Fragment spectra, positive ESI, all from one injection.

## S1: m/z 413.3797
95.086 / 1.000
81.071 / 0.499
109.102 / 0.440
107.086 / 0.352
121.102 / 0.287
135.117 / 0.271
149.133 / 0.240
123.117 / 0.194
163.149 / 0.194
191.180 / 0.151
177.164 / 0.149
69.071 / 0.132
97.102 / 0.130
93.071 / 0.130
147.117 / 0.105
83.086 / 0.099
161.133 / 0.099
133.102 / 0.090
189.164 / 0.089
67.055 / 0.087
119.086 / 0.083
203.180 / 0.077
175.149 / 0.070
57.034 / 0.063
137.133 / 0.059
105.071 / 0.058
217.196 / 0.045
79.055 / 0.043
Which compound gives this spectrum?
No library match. Formula: undetermined. Fragments with one fitting formula: 163.149 C12H19+, 161.133 C12H17+, 149.133 C11H17+, 147.117 C11H15+, 137.133 C10H17+, 135.117 C10H15+, 133.102 C10H13+, 123.117 C9H15+, 121.102 C9H13+, 119.086 C9H11+, 109.102 C8H13+, 107.086 C8H11+, 97.102 C7H13+, 95.086 C7H11+, 93.071 C7H9+. Elutes at 8.2 min.

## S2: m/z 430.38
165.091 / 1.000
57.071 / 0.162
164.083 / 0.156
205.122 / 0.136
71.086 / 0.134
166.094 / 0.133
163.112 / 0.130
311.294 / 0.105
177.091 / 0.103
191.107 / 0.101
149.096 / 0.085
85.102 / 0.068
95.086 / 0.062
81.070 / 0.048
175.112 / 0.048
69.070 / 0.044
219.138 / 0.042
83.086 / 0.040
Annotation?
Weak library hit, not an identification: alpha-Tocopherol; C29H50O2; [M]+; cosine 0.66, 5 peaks. Formula: undetermined. Fragments with one fitting formula: 163.112 C11H15O+, 149.096 C10H13O+, 95.086 C7H11+, 85.102 C6H13+, 71.086 C5H11+. Elutes at 8.4 min.

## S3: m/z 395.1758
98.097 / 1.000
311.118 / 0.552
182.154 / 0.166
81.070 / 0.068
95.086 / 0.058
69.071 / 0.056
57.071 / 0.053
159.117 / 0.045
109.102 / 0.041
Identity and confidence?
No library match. Formula: undetermined. Fragments with one fitting formula: 98.097 C6H12N+, 95.086 C7H11+, 81.070 C6H9+. Elutes at 8.1 min.

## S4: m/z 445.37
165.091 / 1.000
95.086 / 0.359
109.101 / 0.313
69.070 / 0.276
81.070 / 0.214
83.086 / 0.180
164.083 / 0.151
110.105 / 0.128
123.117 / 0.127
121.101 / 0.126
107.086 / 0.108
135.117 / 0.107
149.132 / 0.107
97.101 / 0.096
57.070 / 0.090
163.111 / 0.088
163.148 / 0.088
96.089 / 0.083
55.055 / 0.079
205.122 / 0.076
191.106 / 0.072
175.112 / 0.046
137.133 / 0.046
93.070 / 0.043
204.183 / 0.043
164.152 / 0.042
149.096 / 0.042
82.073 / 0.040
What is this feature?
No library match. Formula: undetermined. Fragments with one fitting formula: 163.148 C12H19+, 149.132 C11H17+, 135.117 C10H15+, 123.117 C9H15+, 121.101 C9H13+, 109.101 C8H13+, 107.086 C8H11+, 97.101 C7H13+, 95.086 C7H11+, 83.086 C6H11+, 81.070 C6H9+, 69.070 C5H9+, 57.070 C4H9+, 55.055 C4H7+. Elutes at 8.2 min.

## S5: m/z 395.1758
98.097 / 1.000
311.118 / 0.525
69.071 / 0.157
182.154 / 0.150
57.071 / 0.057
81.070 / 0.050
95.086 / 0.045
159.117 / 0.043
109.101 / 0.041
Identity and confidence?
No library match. Formula: undetermined. Fragments with one fitting formula: 98.097 C6H12N+, 81.070 C6H9+. Elutes at 8.2 min.

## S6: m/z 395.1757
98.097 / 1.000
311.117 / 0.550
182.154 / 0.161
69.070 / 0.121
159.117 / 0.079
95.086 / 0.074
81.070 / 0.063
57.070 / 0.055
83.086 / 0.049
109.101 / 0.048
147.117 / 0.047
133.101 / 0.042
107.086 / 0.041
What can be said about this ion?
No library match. Formula: undetermined. Fragments with one fitting formula: 159.117 C12H15+, 98.097 C6H12N+, 95.086 C7H11+, 81.070 C6H9+, 69.070 C5H9+, 57.070 C4H9+. Elutes at 8.3 min.

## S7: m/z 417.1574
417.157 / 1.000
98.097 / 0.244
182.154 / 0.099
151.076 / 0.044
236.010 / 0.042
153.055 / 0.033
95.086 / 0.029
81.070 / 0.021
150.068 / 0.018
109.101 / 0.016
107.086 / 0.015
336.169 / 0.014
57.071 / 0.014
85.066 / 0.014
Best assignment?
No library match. Formula: undetermined. Fragments with one fitting formula: 153.055 C8H9O3+, 109.101 C8H13+, 107.086 C8H11+, 98.097 C6H12N+, 95.086 C7H11+, 81.070 C6H9+. Elutes at 8.1 min.

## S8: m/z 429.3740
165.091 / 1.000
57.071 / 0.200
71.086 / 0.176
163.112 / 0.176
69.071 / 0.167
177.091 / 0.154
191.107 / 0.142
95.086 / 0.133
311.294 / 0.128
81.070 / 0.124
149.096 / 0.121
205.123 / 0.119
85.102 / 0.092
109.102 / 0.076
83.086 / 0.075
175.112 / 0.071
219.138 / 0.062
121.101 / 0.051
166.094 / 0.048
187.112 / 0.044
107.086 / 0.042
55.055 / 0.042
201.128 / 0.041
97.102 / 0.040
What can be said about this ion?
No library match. Formula: undetermined. Fragments with one fitting formula: 163.112 C11H15O+, 149.096 C10H13O+, 121.101 C9H13+, 109.102 C8H13+, 95.086 C7H11+, 85.102 C6H13+, 83.086 C6H11+, 81.070 C6H9+, 71.086 C5H11+, 69.071 C5H9+. Elutes at 8.2 min.

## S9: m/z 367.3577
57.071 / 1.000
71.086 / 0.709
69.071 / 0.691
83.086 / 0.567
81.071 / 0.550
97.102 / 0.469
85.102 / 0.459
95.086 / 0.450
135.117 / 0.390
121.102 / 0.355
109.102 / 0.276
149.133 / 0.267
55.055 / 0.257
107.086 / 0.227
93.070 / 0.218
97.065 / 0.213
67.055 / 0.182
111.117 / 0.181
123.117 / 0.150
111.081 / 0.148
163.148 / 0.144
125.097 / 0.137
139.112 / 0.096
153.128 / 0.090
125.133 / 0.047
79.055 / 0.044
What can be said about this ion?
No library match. Formula: undetermined. Fragments with one fitting formula: 163.148 C12H19+, 153.128 C10H17O+, 149.133 C11H17+, 139.112 C9H15O+, 135.117 C10H15+, 125.097 C8H13O+, 123.117 C9H15+, 121.102 C9H13+, 111.117 C8H15+, 111.081 C7H11O+, 109.102 C8H13+, 107.086 C8H11+, 97.102 C7H13+, 97.065 C6H9O+, 95.086 C7H11+, 93.070 C7H9+, 85.102 C6H13+, 83.086 C6H11+, 81.071 C6H9+. Elutes at 8.2 min.

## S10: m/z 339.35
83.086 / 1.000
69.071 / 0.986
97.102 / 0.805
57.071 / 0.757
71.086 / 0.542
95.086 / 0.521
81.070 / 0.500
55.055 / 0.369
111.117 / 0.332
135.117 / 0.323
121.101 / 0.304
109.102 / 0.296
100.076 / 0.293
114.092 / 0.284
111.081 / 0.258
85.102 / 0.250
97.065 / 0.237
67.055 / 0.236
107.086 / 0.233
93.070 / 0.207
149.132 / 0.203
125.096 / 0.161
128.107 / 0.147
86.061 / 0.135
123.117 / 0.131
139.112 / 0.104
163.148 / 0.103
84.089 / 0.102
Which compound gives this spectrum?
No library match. Formula: undetermined. Fragments with one fitting formula: 139.112 C9H15O+, 135.117 C10H15+, 128.107 C7H14NO+, 125.096 C8H13O+, 123.117 C9H15+, 121.101 C9H13+, 114.092 C6H12NO+, 111.117 C8H15+, 111.081 C7H11O+, 109.102 C8H13+, 107.086 C8H11+, 100.076 C5H10NO+, 97.102 C7H13+, 97.065 C6H9O+, 95.086 C7H11+, 93.070 C7H9+, 86.061 C4H8NO+, 85.102 C6H13+, 83.086 C6H11+, 81.070 C6H9+, 71.086 C5H11+, 69.071 C5H9+. Elutes at 8.4 min.

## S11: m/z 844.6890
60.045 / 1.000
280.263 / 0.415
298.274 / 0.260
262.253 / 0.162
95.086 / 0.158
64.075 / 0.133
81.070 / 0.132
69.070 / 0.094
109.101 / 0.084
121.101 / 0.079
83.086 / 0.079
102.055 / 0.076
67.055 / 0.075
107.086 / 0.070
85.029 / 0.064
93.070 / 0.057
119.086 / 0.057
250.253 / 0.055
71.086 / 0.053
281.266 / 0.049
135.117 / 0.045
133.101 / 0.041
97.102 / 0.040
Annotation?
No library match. Formula: undetermined. Fragments with one fitting formula: 121.101 C9H13+, 119.086 C9H11+, 109.101 C8H13+, 107.086 C8H11+, 102.055 C4H8NO2+, 95.086 C7H11+, 93.070 C7H9+, 85.029 C4H5O2+, 83.086 C6H11+, 81.070 C6H9+, 71.086 C5H11+, 69.070 C5H9+. Elutes at 8.2 min.

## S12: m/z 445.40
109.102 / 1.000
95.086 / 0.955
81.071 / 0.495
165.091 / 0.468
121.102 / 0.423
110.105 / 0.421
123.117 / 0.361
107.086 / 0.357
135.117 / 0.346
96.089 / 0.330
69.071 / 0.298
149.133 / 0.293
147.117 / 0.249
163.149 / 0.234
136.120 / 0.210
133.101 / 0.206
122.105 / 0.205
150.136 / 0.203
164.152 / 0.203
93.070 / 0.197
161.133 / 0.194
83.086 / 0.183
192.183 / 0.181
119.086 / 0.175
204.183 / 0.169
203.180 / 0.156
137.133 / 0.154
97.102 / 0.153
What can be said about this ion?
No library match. Formula: undetermined. Fragments with one fitting formula: 165.091 C10H13O2+, 163.149 C12H19+, 161.133 C12H17+, 149.133 C11H17+, 147.117 C11H15+, 137.133 C10H17+, 135.117 C10H15+, 133.101 C10H13+, 123.117 C9H15+, 121.102 C9H13+, 119.086 C9H11+, 109.102 C8H13+, 107.086 C8H11+, 97.102 C7H13+, 95.086 C7H11+, 93.070 C7H9+, 83.086 C6H11+, 81.071 C6H9+. Elutes at 8.2 min.

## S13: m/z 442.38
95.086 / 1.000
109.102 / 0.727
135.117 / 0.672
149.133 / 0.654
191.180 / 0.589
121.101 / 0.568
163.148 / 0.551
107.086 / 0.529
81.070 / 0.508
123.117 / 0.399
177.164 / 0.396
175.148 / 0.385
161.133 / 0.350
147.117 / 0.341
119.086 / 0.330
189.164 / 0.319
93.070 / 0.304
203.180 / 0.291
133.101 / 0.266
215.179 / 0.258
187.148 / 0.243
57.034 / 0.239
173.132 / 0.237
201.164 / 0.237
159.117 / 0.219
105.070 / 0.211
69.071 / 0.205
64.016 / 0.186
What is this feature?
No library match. Formula: undetermined. Fragments with one fitting formula: 173.132 C13H17+, 163.148 C12H19+, 161.133 C12H17+, 159.117 C12H15+, 149.133 C11H17+, 147.117 C11H15+, 135.117 C10H15+, 133.101 C10H13+, 123.117 C9H15+, 121.101 C9H13+, 119.086 C9H11+, 109.102 C8H13+, 107.086 C8H11+, 105.070 C8H9+, 95.086 C7H11+, 93.070 C7H9+, 81.070 C6H9+, 69.071 C5H9+. Elutes at 8.4 min.

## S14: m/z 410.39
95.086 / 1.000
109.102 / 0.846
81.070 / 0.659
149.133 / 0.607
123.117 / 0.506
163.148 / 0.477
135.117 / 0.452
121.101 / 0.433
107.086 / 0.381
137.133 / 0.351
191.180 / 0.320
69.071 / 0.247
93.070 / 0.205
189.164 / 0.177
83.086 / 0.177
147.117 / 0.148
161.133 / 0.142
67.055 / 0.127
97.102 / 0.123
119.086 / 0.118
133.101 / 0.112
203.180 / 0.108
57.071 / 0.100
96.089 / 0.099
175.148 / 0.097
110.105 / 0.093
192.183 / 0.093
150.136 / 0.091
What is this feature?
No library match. Formula: undetermined. Fragments with one fitting formula: 163.148 C12H19+, 161.133 C12H17+, 149.133 C11H17+, 147.117 C11H15+, 137.133 C10H17+, 135.117 C10H15+, 133.101 C10H13+, 123.117 C9H15+, 121.101 C9H13+, 119.086 C9H11+, 109.102 C8H13+, 107.086 C8H11+, 97.102 C7H13+, 95.086 C7H11+, 93.070 C7H9+, 83.086 C6H11+, 81.070 C6H9+, 69.071 C5H9+, 67.055 C5H7+. Elutes at 8.2 min.

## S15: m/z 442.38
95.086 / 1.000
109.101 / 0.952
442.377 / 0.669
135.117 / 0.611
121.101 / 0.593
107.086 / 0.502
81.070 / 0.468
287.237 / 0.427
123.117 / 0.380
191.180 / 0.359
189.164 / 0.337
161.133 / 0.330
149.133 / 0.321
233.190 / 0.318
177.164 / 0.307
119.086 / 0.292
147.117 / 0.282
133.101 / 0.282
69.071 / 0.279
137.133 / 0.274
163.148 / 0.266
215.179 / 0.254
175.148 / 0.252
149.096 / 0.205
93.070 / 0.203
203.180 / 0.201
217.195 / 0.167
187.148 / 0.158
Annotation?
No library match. Formula: undetermined. Fragments with one fitting formula: 163.148 C12H19+, 161.133 C12H17+, 149.133 C11H17+, 149.096 C10H13O+, 147.117 C11H15+, 137.133 C10H17+, 135.117 C10H15+, 133.101 C10H13+, 123.117 C9H15+, 121.101 C9H13+, 119.086 C9H11+, 109.101 C8H13+, 107.086 C8H11+, 95.086 C7H11+, 93.070 C7H9+, 81.070 C6H9+, 69.071 C5H9+. Elutes at 8.2 min.

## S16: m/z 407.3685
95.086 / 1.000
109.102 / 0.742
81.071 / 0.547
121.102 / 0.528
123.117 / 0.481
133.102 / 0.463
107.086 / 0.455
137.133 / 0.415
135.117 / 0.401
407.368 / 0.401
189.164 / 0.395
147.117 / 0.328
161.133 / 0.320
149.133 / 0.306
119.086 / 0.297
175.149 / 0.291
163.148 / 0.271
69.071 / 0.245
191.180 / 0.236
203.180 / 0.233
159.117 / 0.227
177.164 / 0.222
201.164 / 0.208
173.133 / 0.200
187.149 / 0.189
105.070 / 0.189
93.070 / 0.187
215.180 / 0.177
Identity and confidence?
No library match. Formula: undetermined. Fragments with one fitting formula: 173.133 C13H17+, 163.148 C12H19+, 161.133 C12H17+, 159.117 C12H15+, 149.133 C11H17+, 147.117 C11H15+, 137.133 C10H17+, 135.117 C10H15+, 133.102 C10H13+, 123.117 C9H15+, 121.102 C9H13+, 119.086 C9H11+, 109.102 C8H13+, 107.086 C8H11+, 105.070 C8H9+, 95.086 C7H11+, 93.070 C7H9+, 81.071 C6H9+. Elutes at 8.2 min.

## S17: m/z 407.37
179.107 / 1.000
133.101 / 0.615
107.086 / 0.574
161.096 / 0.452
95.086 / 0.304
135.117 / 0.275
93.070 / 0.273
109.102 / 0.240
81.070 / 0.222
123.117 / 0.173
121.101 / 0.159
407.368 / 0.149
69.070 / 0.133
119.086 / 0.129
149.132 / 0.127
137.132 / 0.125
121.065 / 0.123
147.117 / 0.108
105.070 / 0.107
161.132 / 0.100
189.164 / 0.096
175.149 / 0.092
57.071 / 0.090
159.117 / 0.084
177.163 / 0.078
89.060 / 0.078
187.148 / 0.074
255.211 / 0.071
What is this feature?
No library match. Formula: undetermined. Fragments with one fitting formula: 161.132 C12H17+, 159.117 C12H15+, 149.132 C11H17+, 147.117 C11H15+, 137.132 C10H17+, 135.117 C10H15+, 133.101 C10H13+, 123.117 C9H15+, 121.101 C9H13+, 121.065 C8H9O+, 119.086 C9H11+, 109.102 C8H13+, 107.086 C8H11+, 105.070 C8H9+, 95.086 C7H11+, 93.070 C7H9+, 89.060 C4H9O2+, 81.070 C6H9+, 69.070 C5H9+. Elutes at 8.2 min.

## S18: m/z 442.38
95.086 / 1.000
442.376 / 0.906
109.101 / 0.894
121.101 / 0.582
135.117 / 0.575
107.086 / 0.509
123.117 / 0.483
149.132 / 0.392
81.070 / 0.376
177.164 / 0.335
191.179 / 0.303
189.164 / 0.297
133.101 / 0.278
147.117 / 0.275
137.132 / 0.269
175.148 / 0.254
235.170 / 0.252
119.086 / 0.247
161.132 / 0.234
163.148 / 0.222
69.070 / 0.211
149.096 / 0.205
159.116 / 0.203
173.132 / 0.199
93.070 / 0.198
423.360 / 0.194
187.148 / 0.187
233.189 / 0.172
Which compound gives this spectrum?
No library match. Formula: undetermined. Fragments with one fitting formula: 173.132 C13H17+, 163.148 C12H19+, 161.132 C12H17+, 159.116 C12H15+, 149.132 C11H17+, 149.096 C10H13O+, 147.117 C11H15+, 137.132 C10H17+, 135.117 C10H15+, 133.101 C10H13+, 123.117 C9H15+, 121.101 C9H13+, 119.086 C9H11+, 109.101 C8H13+, 107.086 C8H11+, 95.086 C7H11+, 93.070 C7H9+, 81.070 C6H9+, 69.070 C5H9+. Elutes at 8.3 min.

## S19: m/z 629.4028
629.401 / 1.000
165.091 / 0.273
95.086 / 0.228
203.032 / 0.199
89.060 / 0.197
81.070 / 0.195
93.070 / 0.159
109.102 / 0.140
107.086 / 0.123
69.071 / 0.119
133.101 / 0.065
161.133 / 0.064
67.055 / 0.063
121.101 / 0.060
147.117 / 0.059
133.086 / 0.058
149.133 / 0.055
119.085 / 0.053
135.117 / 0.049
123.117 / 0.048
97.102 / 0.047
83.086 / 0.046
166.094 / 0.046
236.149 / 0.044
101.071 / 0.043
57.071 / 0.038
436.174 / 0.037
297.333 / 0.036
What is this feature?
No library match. Formula: undetermined. Fragments with one fitting formula: 161.133 C12H17+, 149.133 C11H17+, 147.117 C11H15+, 135.117 C10H15+, 133.101 C10H13+, 133.086 C6H13O3+, 123.117 C9H15+, 121.101 C9H13+, 119.085 C9H11+, 109.102 C8H13+, 107.086 C8H11+, 101.071 C4H9N2O+, 97.102 C7H13+, 95.086 C7H11+, 93.070 C7H9+, 89.060 C4H9O2+, 83.086 C6H11+, 81.070 C6H9+, 67.055 C5H7+. Possible markers: 133.086 (polyethylene glycol unit), 89.060 (polyethylene glycol unit). Elutes at 8.2 min.

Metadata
Sample origin: Euphorbiaceae
MS platform: Q-Exactive Plus
Preparation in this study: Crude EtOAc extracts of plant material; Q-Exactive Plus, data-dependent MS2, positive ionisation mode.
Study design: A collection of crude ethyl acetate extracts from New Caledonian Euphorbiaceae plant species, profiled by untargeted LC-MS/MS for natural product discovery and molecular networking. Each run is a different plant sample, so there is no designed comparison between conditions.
Extract: ethyl acetate
Material: plant crude extract
Setting: New Caledonia
Method: Q-Exactive Plus, ddMS2, positive mode
Study: New Caledonian Euphorbiaceae part1
Tags: euphorbiaceae, new-caledonia
